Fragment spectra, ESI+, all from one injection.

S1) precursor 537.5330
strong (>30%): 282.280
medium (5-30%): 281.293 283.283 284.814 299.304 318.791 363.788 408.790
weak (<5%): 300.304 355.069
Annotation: [M+H]+ of C34H68N2O2; a weak lead is N-[2-(hexadecanoylamino)ethyl]hexadecanamide, CCCCCCCCCCCCCCCC(=O)NCCNC(=O)CCCCCCCCCCCCCCC or something close to it. Likely class: Fatty Acyls. tR 9.6 min.
Annotated peaks: 282.280 C18H36NO+
Possible structures for C34H68N2O2 [M+H]+ (probability): 63% N-[2-(hexadecanoylamino)ethyl]hexadecanamide, CCCCCCCCCCCCCCCC(=O)NCCNC(=O)CCCCCCCCCCCCCCC | 37% not listed

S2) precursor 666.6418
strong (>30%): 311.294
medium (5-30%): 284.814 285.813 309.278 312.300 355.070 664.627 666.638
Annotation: Ion formula probably C42H84NO4+. tR 9.7 min.
Annotated peaks: 311.294 C20H39O2+ | 666.638 C42H84NO4+ precursor
Possible structures for C42H84NO4 [M]+ (probability): 30% dimethylbis[2-(octadecanoyloxy)ethyl]azanium, CCCCCCCCCCCCCCCCCC(=O)OCC[N+](C)(C)CCOC(=O)CCCCCCCCCCCCCCCCC | 70% not listed

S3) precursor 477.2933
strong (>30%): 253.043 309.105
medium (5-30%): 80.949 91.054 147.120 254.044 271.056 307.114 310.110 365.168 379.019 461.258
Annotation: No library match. Candidate ion formulas, none certain: C30H41N2OS+ (score 0.20, explains 65%). Fragments with one fitting formula: 91.054 C7H7+. tR 9.8 min.

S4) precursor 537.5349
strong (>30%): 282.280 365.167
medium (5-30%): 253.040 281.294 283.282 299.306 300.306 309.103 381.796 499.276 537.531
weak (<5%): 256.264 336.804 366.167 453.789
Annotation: [M+H]+ of C34H68N2O2; probably N-[2-(hexadecanoylamino)ethyl]hexadecanamide, CCCCCCCCCCCCCCCC(=O)NCCNC(=O)CCCCCCCCCCCCCCC or a near isomer. tR 9.8 min.

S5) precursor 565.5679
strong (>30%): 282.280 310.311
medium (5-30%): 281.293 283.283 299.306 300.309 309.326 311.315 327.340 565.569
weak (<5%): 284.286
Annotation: [M+H]+ of C36H72N2O2; probably N-[2-(hexadecanoylamino)ethyl]octadecanamide, CCCCCCCCCCCCCCCCCC(=O)NCCNC(=O)CCCCCCCCCCCCCCC or a near isomer. Likely class: Fatty Acyls. tR 9.9 min.
Annotated peaks: 282.280 C18H36NO+ | 299.306 C18H39N2O+ | 309.326 C20H41N2+ | 310.311 C20H40NO+ | 565.569 C36H73N2O2+ precursor
Possible structures for C36H72N2O2 [M+H]+ (probability): 73% N-[2-(hexadecanoylamino)ethyl]octadecanamide, CCCCCCCCCCCCCCCCCC(=O)NCCNC(=O)CCCCCCCCCCCCCCC | 27% not listed

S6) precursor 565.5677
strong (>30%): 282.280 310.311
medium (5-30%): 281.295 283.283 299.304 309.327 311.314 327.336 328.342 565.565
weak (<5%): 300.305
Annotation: [M+H]+ of C36H72N2O2; probably N-[2-(hexadecanoylamino)ethyl]octadecanamide, CCCCCCCCCCCCCCCCCC(=O)NCCNC(=O)CCCCCCCCCCCCCCC or a near isomer. Likely class: Fatty Acyls. tR 9.9 min.
Annotated peaks: 281.295 C18H37N2+ | 282.280 C18H36NO+ | 309.327 C20H41N2+ | 310.311 C20H40NO+ | 327.336 C20H43N2O+ | 565.565 C36H73N2O2+ precursor
Possible structures for C36H72N2O2 [M+H]+ (probability): 73% N-[2-(hexadecanoylamino)ethyl]octadecanamide, CCCCCCCCCCCCCCCCCC(=O)NCCNC(=O)CCCCCCCCCCCCCCC | 27% not listed

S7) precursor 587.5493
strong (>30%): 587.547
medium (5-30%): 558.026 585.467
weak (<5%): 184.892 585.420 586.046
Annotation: Composition C36H72N2NaO2+; not identified further. Another ion of the same compound would help confirm this. tR 9.9 min.

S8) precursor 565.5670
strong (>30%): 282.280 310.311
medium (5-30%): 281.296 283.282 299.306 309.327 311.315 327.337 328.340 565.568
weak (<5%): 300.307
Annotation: [M+H]+ of C36H72N2O2; probably N-[2-(hexadecanoylamino)ethyl]octadecanamide, CCCCCCCCCCCCCCCCCC(=O)NCCNC(=O)CCCCCCCCCCCCCCC or a near isomer. Likely class: Fatty Acyls. tR 10.0 min.
Annotated peaks: 281.296 C18H37N2+ | 282.280 C18H36NO+ | 299.306 C18H39N2O+ | 309.327 C20H41N2+ | 310.311 C20H40NO+ | 327.337 C20H43N2O+ | 565.568 C36H73N2O2+ precursor
Possible structures for C36H72N2O2 [M+H]+ (probability): 73% N-[2-(hexadecanoylamino)ethyl]octadecanamide, CCCCCCCCCCCCCCCCCC(=O)NCCNC(=O)CCCCCCCCCCCCCCC | 27% not listed

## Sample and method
Sample origin: Acinonyx jubatus
Acquired on: maXis
This injection: method: C18 UHPLC, maXis Q-TOF, positive mode; material: feces; treatment: diet transition phase 1; extract: 50% methanol
Data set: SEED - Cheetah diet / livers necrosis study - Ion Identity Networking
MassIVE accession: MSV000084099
